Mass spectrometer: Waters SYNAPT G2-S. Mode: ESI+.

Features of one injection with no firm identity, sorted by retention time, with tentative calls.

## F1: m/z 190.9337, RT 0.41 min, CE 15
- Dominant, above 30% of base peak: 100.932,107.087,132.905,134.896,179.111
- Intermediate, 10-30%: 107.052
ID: Likely inorganic or metal-containing ion. (p = 0.80)

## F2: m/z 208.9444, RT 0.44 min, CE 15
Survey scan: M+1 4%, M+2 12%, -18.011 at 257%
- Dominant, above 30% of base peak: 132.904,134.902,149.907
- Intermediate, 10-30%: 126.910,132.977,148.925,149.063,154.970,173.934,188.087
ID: Likely inorganic or metal-containing ion. A better scan would help confirm this. (p = 0.78)

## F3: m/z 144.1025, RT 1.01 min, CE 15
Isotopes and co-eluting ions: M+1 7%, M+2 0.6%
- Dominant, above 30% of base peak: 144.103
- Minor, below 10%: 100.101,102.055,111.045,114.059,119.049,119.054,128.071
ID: Best ion formula, uncertain: C7H14NO2+. (p = 0.52).
Peaks:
m/z 144.103 C7H14NO2+ (precursor)
m/z 128.071 C6H10NO2+ (CH4 lost)
m/z 102.055 C4H8NO2+ (C3H6 lost)

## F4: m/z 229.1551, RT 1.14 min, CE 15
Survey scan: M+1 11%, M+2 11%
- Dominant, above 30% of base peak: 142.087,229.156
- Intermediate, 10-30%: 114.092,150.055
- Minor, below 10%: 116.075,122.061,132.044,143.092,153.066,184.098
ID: [M]+ of C11H21N2O3; best candidate, uncertain: Tmap, CC(C(=O)N1CCCC1C(=O)[O-])[N+](C)(C)C. A better scan would help confirm this. (p = 0.63).
Peaks:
m/z 229.156 C11H21N2O3+ (precursor)
m/z 184.098 C9H14NO3+ (C2H7N lost)
m/z 142.087 C7H12NO2+ (C4H9NO lost)
m/z 122.061 C7H8NO+
m/z 114.092 C6H12NO+
Candidates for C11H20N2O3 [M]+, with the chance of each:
Tmap, CC(C(=O)N1CCCC1C(=O)[O-])[N+](C)(C)C, p=63%
not listed, p=37%

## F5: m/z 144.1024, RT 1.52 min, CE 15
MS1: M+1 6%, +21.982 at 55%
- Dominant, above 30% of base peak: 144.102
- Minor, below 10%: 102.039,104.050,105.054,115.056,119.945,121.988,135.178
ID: Best ion formula, uncertain: C7H14NO2+. A better scan would help confirm this.

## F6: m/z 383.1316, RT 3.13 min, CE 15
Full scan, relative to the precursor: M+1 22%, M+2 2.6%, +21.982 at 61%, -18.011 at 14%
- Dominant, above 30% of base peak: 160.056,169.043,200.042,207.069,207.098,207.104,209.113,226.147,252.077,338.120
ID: Best ion formula, uncertain: C16H24NaO9+. This spectrum alone may not be enough to confirm it.

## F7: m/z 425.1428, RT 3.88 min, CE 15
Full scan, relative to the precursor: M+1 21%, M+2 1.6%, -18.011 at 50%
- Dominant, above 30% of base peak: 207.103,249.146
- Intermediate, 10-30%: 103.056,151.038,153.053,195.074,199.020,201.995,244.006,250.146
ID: Best ion formula, uncertain: C20H25O10+. A better scan would help confirm this.

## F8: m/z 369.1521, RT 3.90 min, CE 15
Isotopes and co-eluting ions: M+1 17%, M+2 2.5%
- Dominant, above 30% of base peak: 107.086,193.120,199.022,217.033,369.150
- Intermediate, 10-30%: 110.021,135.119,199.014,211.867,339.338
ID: Best ion formula, uncertain: C16H26NaO8+. (p = 0.60).
Peaks:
m/z 369.150 C16H26NaO8+ (precursor)
m/z 199.022 C6H8NaO6+
m/z 193.120 C10H18NaO2+
m/z 107.086 C8H11+

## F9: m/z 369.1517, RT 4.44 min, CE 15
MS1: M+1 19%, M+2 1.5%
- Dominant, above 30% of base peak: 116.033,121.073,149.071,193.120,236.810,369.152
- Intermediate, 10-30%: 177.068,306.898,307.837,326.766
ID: Best ion formula, uncertain: C16H26NaO8+. A better scan would help confirm this. Some main peaks are unassigned, so the spectrum may be mixed.

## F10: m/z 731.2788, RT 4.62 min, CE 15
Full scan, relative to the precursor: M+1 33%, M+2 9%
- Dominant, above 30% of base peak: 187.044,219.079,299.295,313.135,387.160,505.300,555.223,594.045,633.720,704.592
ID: Candidate ion formulas, none certain: C39H43N2O12+ (score 0.17, explains 59%).

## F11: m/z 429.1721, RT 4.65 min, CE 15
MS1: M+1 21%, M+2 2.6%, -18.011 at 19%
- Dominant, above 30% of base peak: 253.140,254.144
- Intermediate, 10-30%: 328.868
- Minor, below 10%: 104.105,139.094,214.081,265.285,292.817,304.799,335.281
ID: The ion is C18H30NaO10+. A better scan would help confirm this. (p = 0.96).
Peaks:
m/z 253.140 C12H22NaO4+

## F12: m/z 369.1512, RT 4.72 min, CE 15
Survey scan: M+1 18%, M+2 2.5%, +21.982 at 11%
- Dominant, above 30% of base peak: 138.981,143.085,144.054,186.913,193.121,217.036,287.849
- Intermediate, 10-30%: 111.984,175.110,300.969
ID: Best ion formula, uncertain: C16H26NaO8+. A better scan would help confirm this. Some main peaks are unassigned, so the spectrum may be mixed.

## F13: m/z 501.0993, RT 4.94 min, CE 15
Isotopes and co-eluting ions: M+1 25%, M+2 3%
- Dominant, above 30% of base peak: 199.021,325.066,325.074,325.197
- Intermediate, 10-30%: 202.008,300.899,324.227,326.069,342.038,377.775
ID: Best ion formula, uncertain: C22H22NaO12+.

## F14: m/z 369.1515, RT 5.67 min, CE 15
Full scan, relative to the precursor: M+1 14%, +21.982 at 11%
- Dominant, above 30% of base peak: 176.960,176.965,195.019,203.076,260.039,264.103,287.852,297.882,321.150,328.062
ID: Neutral losses: CH4S to 321.150.

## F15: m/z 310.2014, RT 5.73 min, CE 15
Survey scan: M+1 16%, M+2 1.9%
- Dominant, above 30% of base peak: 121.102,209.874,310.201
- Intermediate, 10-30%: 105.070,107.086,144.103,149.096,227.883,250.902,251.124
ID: A weak lead: CAR 10:3, C17H27NO4, [M+H]+. (p = 0.52).
Peaks:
m/z 310.201 C17H28NO4+ (precursor)
m/z 149.096 C10H13O+
m/z 144.103 C7H14NO2+
m/z 121.102 C9H13+
m/z 107.086 C8H11+
m/z 105.070 C8H9+

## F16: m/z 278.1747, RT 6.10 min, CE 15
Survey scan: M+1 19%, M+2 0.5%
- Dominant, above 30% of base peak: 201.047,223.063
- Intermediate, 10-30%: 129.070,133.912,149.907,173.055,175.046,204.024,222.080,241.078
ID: Best ion formula, uncertain: C16H24NO3+. A better scan would help confirm this. Some main peaks are unassigned, so the spectrum may be mixed.

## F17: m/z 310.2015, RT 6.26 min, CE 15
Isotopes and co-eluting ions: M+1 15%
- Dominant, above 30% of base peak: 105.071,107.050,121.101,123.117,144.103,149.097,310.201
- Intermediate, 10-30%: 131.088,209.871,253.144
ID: Best ion formula, uncertain: C17H28NO4+. (p = 0.63).
Peaks:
m/z 310.201 C17H28NO4+ (precursor)
m/z 253.144 C14H21O4+ (C3H7N lost)
m/z 149.097 C10H13O+
m/z 144.103 C7H14NO2+
m/z 123.117 C9H15+
m/z 121.101 C9H13+
m/z 107.050 C7H7O+
m/z 105.071 C8H9+

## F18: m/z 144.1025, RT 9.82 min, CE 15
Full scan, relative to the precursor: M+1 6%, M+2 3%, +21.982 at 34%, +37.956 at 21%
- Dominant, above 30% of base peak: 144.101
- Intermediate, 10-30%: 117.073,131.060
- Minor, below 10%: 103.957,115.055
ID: Best ion formula, uncertain: C7H14NO2+.

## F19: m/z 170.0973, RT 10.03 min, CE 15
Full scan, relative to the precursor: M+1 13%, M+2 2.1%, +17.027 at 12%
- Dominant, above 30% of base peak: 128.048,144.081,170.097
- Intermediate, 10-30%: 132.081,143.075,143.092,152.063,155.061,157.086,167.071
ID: The ion is C12H12N+. A better scan would help confirm this.

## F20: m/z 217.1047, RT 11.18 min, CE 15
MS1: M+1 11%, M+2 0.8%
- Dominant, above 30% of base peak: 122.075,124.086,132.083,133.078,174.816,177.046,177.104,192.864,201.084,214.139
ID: Unknown.

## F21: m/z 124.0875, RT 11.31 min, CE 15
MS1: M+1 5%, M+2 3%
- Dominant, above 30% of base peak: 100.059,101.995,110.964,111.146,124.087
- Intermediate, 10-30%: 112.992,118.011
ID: Best ion formula, uncertain: C6H10N3+. A better scan would help confirm this. Some main peaks are unassigned, so the spectrum may be mixed.

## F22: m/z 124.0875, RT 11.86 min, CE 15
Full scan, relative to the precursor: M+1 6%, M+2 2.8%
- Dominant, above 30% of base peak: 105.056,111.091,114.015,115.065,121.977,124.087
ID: The ion is C6H10N3+. A better scan would help confirm this. Some main peaks are unassigned, so the spectrum may be mixed.

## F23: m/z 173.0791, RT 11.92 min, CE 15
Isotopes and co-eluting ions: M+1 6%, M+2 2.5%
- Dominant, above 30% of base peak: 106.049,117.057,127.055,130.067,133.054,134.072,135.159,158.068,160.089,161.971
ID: Fragments with one fitting formula: 106.049 C3H8NO3+.

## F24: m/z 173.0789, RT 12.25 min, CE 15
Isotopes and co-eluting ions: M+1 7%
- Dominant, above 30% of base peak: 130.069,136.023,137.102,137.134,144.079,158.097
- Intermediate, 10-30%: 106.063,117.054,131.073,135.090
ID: Neutral losses: HCl to 137.102. Fragments with one fitting formula: 117.054 C5H9O3+.

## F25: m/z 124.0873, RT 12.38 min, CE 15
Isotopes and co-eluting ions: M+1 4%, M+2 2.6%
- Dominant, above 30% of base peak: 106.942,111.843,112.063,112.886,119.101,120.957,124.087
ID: Best ion formula, uncertain: C6H10N3+. A better scan would help confirm this. Some main peaks are unassigned, so the spectrum may be mixed.

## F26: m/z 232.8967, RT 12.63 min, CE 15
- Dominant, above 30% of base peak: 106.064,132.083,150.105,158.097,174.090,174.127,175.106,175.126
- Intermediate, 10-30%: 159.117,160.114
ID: No annotation. The spectrum may be mixed.

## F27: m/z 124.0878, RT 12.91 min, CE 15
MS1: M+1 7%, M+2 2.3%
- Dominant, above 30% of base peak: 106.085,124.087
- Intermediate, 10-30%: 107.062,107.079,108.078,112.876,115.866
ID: Best ion formula, uncertain: C6H10N3+. A better scan would help confirm this.

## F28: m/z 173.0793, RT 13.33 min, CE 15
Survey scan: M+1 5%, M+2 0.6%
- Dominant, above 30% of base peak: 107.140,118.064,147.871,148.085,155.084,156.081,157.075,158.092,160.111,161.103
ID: Not annotated.

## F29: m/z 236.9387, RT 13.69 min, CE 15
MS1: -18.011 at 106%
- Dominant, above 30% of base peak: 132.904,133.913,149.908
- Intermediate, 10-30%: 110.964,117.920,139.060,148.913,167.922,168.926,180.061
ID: Likely inorganic or metal-containing ion. (p = 0.80)

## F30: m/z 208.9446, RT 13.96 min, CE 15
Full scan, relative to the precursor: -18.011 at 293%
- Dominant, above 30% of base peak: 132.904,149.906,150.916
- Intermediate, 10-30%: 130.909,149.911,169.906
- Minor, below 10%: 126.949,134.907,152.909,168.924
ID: Likely inorganic or metal-containing ion. (p = 0.80)
